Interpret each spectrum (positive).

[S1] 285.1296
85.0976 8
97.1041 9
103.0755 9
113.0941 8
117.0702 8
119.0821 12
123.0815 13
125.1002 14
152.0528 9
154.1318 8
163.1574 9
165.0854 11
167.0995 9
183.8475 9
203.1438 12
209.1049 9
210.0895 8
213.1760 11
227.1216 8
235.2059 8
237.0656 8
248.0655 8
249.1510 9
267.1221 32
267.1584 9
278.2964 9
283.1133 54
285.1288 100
Fragments with one fitting formula: 117.0702 C9H9+. Observed at 2.7 min.

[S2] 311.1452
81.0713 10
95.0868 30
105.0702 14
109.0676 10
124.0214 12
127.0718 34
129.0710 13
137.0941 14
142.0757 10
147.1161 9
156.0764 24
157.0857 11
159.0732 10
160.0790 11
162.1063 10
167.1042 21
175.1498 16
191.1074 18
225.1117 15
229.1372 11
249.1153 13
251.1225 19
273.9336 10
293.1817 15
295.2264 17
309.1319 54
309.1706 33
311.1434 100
Neutral losses: C2H4O2 to 251.1225. Fragments with one fitting formula: 156.0764 C6H10N3O2+, 147.1161 C11H15+, 105.0702 C8H9+. Observed at 2.8 min.

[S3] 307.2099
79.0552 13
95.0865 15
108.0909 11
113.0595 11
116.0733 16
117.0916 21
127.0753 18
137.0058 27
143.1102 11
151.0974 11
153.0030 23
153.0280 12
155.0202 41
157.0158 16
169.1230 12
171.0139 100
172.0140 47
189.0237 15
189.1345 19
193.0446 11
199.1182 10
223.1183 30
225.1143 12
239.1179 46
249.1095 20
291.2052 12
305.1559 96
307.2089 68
Fragments with one fitting formula: 79.0552 C6H7+. Observed at 2.7 min.

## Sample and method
Acquired on: maXis
Method: RP C18 LC-MS/MS positive, maXis qTOF
Run type: blank
Dataset: AMG 500 antibiotics 09222016
Keywords: Fecal, American Gut, antibiotic
